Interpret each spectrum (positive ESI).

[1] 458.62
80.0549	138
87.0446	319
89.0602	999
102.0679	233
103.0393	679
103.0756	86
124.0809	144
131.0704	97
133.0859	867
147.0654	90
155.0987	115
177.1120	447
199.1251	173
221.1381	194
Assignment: Fragments with one fitting formula: 147.0654 C6H11O4+, 133.0859 C6H13O3+, 131.0704 C6H11O3+, 103.0756 C5H11O2+, 103.0393 C4H7O3+, 89.0602 C4H9O2+, 87.0446 C4H7O2+. Possible markers: 133.0859 (polyethylene glycol unit), 89.0602 (polyethylene glycol unit). Formula: undetermined. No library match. RT 4.2 min.

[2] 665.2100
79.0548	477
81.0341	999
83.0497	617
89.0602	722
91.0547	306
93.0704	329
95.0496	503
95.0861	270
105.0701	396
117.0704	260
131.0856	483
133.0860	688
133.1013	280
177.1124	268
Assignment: Fragments with one fitting formula: 133.1013 C10H13+, 133.0860 C6H13O3+, 131.0856 C10H11+, 117.0704 C9H9+, 105.0701 C8H9+, 95.0861 C7H11+, 95.0496 C6H7O+, 93.0704 C7H9+, 91.0547 C7H7+, 89.0602 C4H9O2+, 83.0497 C5H7O+, 81.0341 C5H5O+, 79.0548 C6H7+. Possible markers: 133.0860 (polyethylene glycol unit), 91.0547 (benzyl or tropylium), 89.0602 (polyethylene glycol unit). Formula: undetermined. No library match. RT 4.3 min.

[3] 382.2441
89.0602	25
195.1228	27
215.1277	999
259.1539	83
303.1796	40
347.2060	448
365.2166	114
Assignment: Formula: undetermined. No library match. RT 4.2 min.

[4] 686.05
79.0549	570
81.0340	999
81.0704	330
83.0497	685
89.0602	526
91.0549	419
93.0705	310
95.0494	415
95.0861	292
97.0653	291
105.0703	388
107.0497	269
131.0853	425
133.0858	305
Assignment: Fragments with one fitting formula: 133.0858 C6H13O3+, 131.0853 C10H11+, 107.0497 C7H7O+, 105.0703 C8H9+, 97.0653 C6H9O+, 95.0861 C7H11+, 95.0494 C6H7O+, 93.0705 C7H9+, 89.0602 C4H9O2+, 83.0497 C5H7O+, 81.0704 C6H9+, 81.0340 C5H5O+. Possible markers: 133.0858 (polyethylene glycol unit), 89.0602 (polyethylene glycol unit). Formula: undetermined. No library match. RT 4.3 min.

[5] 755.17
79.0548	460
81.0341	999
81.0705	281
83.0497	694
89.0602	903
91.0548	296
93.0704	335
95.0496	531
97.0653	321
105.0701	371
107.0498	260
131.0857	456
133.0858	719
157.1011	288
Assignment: Fragments with one fitting formula: 157.1011 C12H13+, 133.0858 C6H13O3+, 131.0857 C10H11+, 107.0498 C7H7O+, 105.0701 C8H9+, 97.0653 C6H9O+, 95.0496 C6H7O+, 93.0704 C7H9+, 91.0548 C7H7+, 89.0602 C4H9O2+, 83.0497 C5H7O+, 81.0341 C5H5O+, 79.0548 C6H7+. Possible markers: 133.0858 (polyethylene glycol unit), 91.0548 (benzyl or tropylium), 89.0602 (polyethylene glycol unit). Formula: undetermined. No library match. RT 4.2 min.

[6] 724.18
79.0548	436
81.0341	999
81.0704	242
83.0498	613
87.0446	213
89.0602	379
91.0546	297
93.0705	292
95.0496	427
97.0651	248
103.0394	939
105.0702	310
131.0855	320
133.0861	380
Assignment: Fragments with one fitting formula: 133.0861 C6H13O3+, 131.0855 C10H11+, 105.0702 C8H9+, 103.0394 C4H7O3+, 97.0651 C6H9O+, 95.0496 C6H7O+, 93.0705 C7H9+, 91.0546 C7H7+, 89.0602 C4H9O2+, 87.0446 C4H7O2+, 83.0498 C5H7O+, 81.0704 C6H9+, 81.0341 C5H5O+, 79.0548 C6H7+. Possible markers: 133.0861 (polyethylene glycol unit), 91.0546 (benzyl or tropylium), 89.0602 (polyethylene glycol unit). Formula: undetermined. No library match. RT 4.3 min.

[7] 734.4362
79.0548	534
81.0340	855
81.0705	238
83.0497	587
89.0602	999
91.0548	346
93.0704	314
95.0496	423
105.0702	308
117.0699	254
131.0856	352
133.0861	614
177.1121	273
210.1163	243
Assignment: Fragments with one fitting formula: 133.0861 C6H13O3+, 131.0856 C10H11+, 117.0699 C9H9+, 105.0702 C8H9+, 95.0496 C6H7O+, 93.0704 C7H9+, 91.0548 C7H7+, 89.0602 C4H9O2+, 83.0497 C5H7O+, 81.0340 C5H5O+, 79.0548 C6H7+. Possible markers: 133.0861 (polyethylene glycol unit), 91.0548 (benzyl or tropylium), 89.0602 (polyethylene glycol unit). Formula: undetermined. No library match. RT 4.2 min.

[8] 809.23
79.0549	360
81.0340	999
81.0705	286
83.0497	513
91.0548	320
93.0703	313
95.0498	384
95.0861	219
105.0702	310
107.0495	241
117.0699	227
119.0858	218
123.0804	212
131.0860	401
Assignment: Fragments with one fitting formula: 131.0860 C10H11+, 123.0804 C8H11O+, 119.0858 C9H11+, 117.0699 C9H9+, 107.0495 C7H7O+, 105.0702 C8H9+, 95.0861 C7H11+, 95.0498 C6H7O+, 93.0703 C7H9+, 91.0548 C7H7+, 83.0497 C5H7O+, 81.0705 C6H9+, 81.0340 C5H5O+. Possible markers: 91.0548 (benzyl or tropylium). Formula: undetermined. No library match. RT 4.3 min.

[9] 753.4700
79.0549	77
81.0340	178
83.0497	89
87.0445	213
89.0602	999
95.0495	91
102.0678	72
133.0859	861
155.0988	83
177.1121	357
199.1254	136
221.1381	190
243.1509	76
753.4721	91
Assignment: Fragments with one fitting formula: 133.0859 C6H13O3+, 95.0495 C6H7O+, 89.0602 C4H9O2+, 87.0445 C4H7O2+, 83.0497 C5H7O+, 81.0340 C5H5O+, 79.0549 C6H7+. Possible markers: 133.0859 (polyethylene glycol unit), 89.0602 (polyethylene glycol unit). Formula: undetermined. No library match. RT 4.2 min.

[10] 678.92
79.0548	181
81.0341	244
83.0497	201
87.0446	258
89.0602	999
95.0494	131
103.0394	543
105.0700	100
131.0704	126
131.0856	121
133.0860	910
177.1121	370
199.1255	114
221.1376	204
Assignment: Fragments with one fitting formula: 133.0860 C6H13O3+, 131.0856 C10H11+, 131.0704 C6H11O3+, 105.0700 C8H9+, 103.0394 C4H7O3+, 95.0494 C6H7O+, 89.0602 C4H9O2+, 87.0446 C4H7O2+, 83.0497 C5H7O+, 81.0341 C5H5O+, 79.0548 C6H7+. Possible markers: 133.0860 (polyethylene glycol unit), 89.0602 (polyethylene glycol unit). Formula: undetermined. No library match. RT 4.1 min.

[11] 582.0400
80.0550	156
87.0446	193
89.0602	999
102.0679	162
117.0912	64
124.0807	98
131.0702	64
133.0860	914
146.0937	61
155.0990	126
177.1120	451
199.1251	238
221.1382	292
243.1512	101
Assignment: Fragments with one fitting formula: 133.0860 C6H13O3+, 131.0702 C6H11O3+, 117.0912 C6H13O2+, 89.0602 C4H9O2+, 87.0446 C4H7O2+. Possible markers: 133.0860 (polyethylene glycol unit), 89.0602 (polyethylene glycol unit). Formula: undetermined. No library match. RT 4.3 min.

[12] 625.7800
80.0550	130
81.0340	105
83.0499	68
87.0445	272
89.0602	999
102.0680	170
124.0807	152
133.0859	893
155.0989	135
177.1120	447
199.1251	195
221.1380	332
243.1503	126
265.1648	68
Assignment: Fragments with one fitting formula: 133.0859 C6H13O3+, 89.0602 C4H9O2+, 87.0445 C4H7O2+, 81.0340 C5H5O+. Possible markers: 133.0859 (polyethylene glycol unit), 89.0602 (polyethylene glycol unit). Formula: undetermined. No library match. RT 4.3 min.

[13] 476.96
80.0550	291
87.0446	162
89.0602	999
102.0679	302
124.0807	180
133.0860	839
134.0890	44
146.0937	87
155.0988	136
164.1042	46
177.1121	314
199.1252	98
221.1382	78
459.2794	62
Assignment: Fragments with one fitting formula: 133.0860 C6H13O3+, 89.0602 C4H9O2+, 87.0446 C4H7O2+. Possible markers: 133.0860 (polyethylene glycol unit), 89.0602 (polyethylene glycol unit). Formula: undetermined. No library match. RT 4.2 min.

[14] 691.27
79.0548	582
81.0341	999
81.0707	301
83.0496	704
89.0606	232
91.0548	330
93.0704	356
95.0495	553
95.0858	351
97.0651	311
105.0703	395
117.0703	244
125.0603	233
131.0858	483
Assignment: Fragments with one fitting formula: 131.0858 C10H11+, 125.0603 C7H9O2+, 117.0703 C9H9+, 105.0703 C8H9+, 97.0651 C6H9O+, 95.0858 C7H11+, 95.0495 C6H7O+, 93.0704 C7H9+, 91.0548 C7H7+, 83.0496 C5H7O+, 81.0341 C5H5O+, 79.0548 C6H7+. Possible markers: 91.0548 (benzyl or tropylium). Formula: undetermined. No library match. RT 4.3 min.

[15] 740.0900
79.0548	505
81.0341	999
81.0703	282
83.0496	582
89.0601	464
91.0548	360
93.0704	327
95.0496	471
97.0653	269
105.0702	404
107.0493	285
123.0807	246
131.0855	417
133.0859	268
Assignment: Fragments with one fitting formula: 133.0859 C6H13O3+, 131.0855 C10H11+, 123.0807 C8H11O+, 107.0493 C7H7O+, 105.0702 C8H9+, 97.0653 C6H9O+, 95.0496 C6H7O+, 93.0704 C7H9+, 91.0548 C7H7+, 89.0601 C4H9O2+, 83.0496 C5H7O+, 81.0703 C6H9+, 81.0341 C5H5O+, 79.0548 C6H7+. Possible markers: 133.0859 (polyethylene glycol unit), 91.0548 (benzyl or tropylium), 89.0601 (polyethylene glycol unit). Formula: undetermined. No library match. RT 4.3 min.

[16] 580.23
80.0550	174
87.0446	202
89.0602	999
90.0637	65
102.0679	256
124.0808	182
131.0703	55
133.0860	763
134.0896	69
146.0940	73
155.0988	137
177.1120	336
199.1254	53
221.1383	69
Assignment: Fragments with one fitting formula: 133.0860 C6H13O3+, 131.0703 C6H11O3+, 89.0602 C4H9O2+, 87.0446 C4H7O2+. Possible markers: 133.0860 (polyethylene glycol unit), 89.0602 (polyethylene glycol unit). Formula: undetermined. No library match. RT 4.3 min.

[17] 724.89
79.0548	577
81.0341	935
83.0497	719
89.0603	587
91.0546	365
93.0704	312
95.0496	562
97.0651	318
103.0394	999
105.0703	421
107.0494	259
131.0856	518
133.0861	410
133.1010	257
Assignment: Fragments with one fitting formula: 133.1010 C10H13+, 133.0861 C6H13O3+, 131.0856 C10H11+, 107.0494 C7H7O+, 105.0703 C8H9+, 103.0394 C4H7O3+, 97.0651 C6H9O+, 95.0496 C6H7O+, 93.0704 C7H9+, 91.0546 C7H7+, 89.0603 C4H9O2+, 83.0497 C5H7O+, 81.0341 C5H5O+, 79.0548 C6H7+. Possible markers: 133.0861 (polyethylene glycol unit), 91.0546 (benzyl or tropylium), 89.0603 (polyethylene glycol unit). Formula: undetermined. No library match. RT 4.1 min.

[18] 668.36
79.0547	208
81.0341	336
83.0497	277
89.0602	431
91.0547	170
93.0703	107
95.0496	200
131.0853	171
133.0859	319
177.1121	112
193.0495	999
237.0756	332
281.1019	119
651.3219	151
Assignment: Fragments with one fitting formula: 133.0859 C6H13O3+, 131.0853 C10H11+, 95.0496 C6H7O+, 93.0703 C7H9+, 91.0547 C7H7+, 89.0602 C4H9O2+, 83.0497 C5H7O+, 81.0341 C5H5O+, 79.0547 C6H7+. Possible markers: 133.0859 (polyethylene glycol unit), 91.0547 (benzyl or tropylium), 89.0602 (polyethylene glycol unit). Formula: undetermined. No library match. RT 4.2 min.

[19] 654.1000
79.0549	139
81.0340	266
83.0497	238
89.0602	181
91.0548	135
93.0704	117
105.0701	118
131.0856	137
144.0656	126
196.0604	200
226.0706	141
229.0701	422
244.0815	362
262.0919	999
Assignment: Fragments with one fitting formula: 144.0656 C6H10NO3+, 131.0856 C10H11+, 105.0701 C8H9+, 93.0704 C7H9+, 91.0548 C7H7+, 89.0602 C4H9O2+, 83.0497 C5H7O+, 81.0340 C5H5O+, 79.0549 C6H7+. Possible markers: 89.0602 (polyethylene glycol unit). Formula: undetermined. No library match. RT 4.3 min.

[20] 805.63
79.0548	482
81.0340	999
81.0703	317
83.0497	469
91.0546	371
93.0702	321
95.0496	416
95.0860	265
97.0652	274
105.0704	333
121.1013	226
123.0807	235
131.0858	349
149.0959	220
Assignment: Fragments with one fitting formula: 149.0959 C10H13O+, 131.0858 C10H11+, 123.0807 C8H11O+, 121.1013 C9H13+, 105.0704 C8H9+, 97.0652 C6H9O+, 95.0860 C7H11+, 95.0496 C6H7O+, 93.0702 C7H9+, 91.0546 C7H7+, 83.0497 C5H7O+, 81.0703 C6H9+, 81.0340 C5H5O+, 79.0548 C6H7+. Possible markers: 91.0546 (benzyl or tropylium). Formula: undetermined. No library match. RT 4.3 min.

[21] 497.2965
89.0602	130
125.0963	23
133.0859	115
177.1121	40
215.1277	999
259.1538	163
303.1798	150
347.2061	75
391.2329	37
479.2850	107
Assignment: Fragments with one fitting formula: 133.0859 C6H13O3+, 89.0602 C4H9O2+. Formula: undetermined. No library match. RT 4.3 min.

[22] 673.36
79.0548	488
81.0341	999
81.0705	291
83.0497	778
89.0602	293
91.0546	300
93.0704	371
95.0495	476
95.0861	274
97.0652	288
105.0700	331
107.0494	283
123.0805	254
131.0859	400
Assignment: Fragments with one fitting formula: 131.0859 C10H11+, 123.0805 C8H11O+, 107.0494 C7H7O+, 105.0700 C8H9+, 97.0652 C6H9O+, 95.0861 C7H11+, 95.0495 C6H7O+, 93.0704 C7H9+, 91.0546 C7H7+, 89.0602 C4H9O2+, 83.0497 C5H7O+, 81.0705 C6H9+, 81.0341 C5H5O+, 79.0548 C6H7+. Possible markers: 91.0546 (benzyl or tropylium), 89.0602 (polyethylene glycol unit). Formula: undetermined. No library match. RT 4.2 min.

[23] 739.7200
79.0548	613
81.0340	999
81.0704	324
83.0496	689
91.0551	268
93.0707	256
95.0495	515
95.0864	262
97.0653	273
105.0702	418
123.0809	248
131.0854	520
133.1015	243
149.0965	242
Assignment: Fragments with one fitting formula: 149.0965 C10H13O+, 133.1015 C10H13+, 131.0854 C10H11+, 123.0809 C8H11O+, 105.0702 C8H9+, 97.0653 C6H9O+, 95.0495 C6H7O+, 83.0496 C5H7O+, 81.0704 C6H9+, 81.0340 C5H5O+, 79.0548 C6H7+. Formula: undetermined. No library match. RT 4.3 min.

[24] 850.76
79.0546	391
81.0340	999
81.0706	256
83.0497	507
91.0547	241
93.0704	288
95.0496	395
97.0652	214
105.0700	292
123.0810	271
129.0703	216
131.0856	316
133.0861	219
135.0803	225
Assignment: Fragments with one fitting formula: 135.0803 C9H11O+, 133.0861 C6H13O3+, 131.0856 C10H11+, 129.0703 C10H9+, 123.0810 C8H11O+, 105.0700 C8H9+, 97.0652 C6H9O+, 95.0496 C6H7O+, 93.0704 C7H9+, 91.0547 C7H7+, 83.0497 C5H7O+, 81.0340 C5H5O+, 79.0546 C6H7+. Possible markers: 133.0861 (polyethylene glycol unit), 91.0547 (benzyl or tropylium). Formula: undetermined. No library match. RT 4.3 min.

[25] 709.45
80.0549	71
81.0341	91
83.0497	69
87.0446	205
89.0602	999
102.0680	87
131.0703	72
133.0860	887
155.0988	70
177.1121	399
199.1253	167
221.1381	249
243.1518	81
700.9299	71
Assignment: Fragments with one fitting formula: 133.0860 C6H13O3+, 131.0703 C6H11O3+, 89.0602 C4H9O2+, 87.0446 C4H7O2+, 83.0497 C5H7O+, 81.0341 C5H5O+. Possible markers: 133.0860 (polyethylene glycol unit), 89.0602 (polyethylene glycol unit). Formula: undetermined. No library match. RT 4.1 min.

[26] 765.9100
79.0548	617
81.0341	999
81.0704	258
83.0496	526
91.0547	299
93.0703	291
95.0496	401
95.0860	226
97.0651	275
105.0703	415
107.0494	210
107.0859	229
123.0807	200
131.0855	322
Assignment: Fragments with one fitting formula: 131.0855 C10H11+, 123.0807 C8H11O+, 107.0859 C8H11+, 107.0494 C7H7O+, 105.0703 C8H9+, 97.0651 C6H9O+, 95.0860 C7H11+, 95.0496 C6H7O+, 93.0703 C7H9+, 91.0547 C7H7+, 83.0496 C5H7O+, 81.0704 C6H9+, 81.0341 C5H5O+, 79.0548 C6H7+. Possible markers: 91.0547 (benzyl or tropylium). Formula: undetermined. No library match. RT 4.2 min.

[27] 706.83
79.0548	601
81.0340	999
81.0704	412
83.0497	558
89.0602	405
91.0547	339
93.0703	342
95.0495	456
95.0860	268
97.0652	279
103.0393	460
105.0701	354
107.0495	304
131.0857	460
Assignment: Fragments with one fitting formula: 131.0857 C10H11+, 107.0495 C7H7O+, 105.0701 C8H9+, 103.0393 C4H7O3+, 97.0652 C6H9O+, 95.0860 C7H11+, 95.0495 C6H7O+, 93.0703 C7H9+, 91.0547 C7H7+, 89.0602 C4H9O2+, 83.0497 C5H7O+, 81.0704 C6H9+, 81.0340 C5H5O+, 79.0548 C6H7+. Possible markers: 91.0547 (benzyl or tropylium), 89.0602 (polyethylene glycol unit). Formula: undetermined. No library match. RT 4.3 min.

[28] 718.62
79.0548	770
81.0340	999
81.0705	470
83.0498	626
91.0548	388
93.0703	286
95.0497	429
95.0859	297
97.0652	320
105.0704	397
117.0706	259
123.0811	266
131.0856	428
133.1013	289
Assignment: Fragments with one fitting formula: 133.1013 C10H13+, 131.0856 C10H11+, 123.0811 C8H11O+, 105.0704 C8H9+, 97.0652 C6H9O+, 95.0859 C7H11+, 95.0497 C6H7O+, 93.0703 C7H9+, 91.0548 C7H7+, 83.0498 C5H7O+, 81.0705 C6H9+, 81.0340 C5H5O+, 79.0548 C6H7+. Possible markers: 91.0548 (benzyl or tropylium). Formula: undetermined. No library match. RT 4.3 min.

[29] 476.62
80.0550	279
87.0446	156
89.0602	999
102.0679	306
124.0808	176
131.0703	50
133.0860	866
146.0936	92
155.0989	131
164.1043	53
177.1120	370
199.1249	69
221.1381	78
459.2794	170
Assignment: Fragments with one fitting formula: 133.0860 C6H13O3+, 131.0703 C6H11O3+, 89.0602 C4H9O2+, 87.0446 C4H7O2+. Possible markers: 133.0860 (polyethylene glycol unit), 89.0602 (polyethylene glycol unit). Formula: undetermined. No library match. RT 4.2 min.

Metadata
Sample origin: Homo sapiens
Instrument: Q Exactive
Run details: method: Q Exactive; material: feces
Title: AMG SeedGrant
Keywords: fecal, American gut, uk gut
Repository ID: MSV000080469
